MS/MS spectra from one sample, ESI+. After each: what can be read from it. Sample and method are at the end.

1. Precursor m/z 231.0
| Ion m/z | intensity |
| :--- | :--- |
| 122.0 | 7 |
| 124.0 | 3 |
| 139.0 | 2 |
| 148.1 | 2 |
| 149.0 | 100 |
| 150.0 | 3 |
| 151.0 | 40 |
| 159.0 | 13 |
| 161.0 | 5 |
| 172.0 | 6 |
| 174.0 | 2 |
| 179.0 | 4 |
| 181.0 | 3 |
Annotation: Likely inorganic or metal-containing ion. This scan alone may not settle the call. RT 12.1 min.

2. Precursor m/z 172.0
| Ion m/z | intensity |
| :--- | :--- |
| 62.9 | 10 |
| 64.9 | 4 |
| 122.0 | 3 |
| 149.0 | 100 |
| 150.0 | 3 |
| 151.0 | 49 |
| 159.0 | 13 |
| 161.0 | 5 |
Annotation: Likely inorganic or metal-containing ion. This scan alone may not settle the call. RT 12.2 min.

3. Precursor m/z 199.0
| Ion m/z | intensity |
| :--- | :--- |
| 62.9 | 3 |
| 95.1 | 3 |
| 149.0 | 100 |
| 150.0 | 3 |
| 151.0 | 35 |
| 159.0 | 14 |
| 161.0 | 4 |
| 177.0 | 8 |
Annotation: Likely inorganic or metal-containing ion. This scan alone may not settle the call. RT 12.2 min.

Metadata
MS platform: impact
Method: LC-MS C18 positive ESI, maXis Impact
Run type: pooled QC
Tags: Chagas, fecal, Trypanosoma cruzi
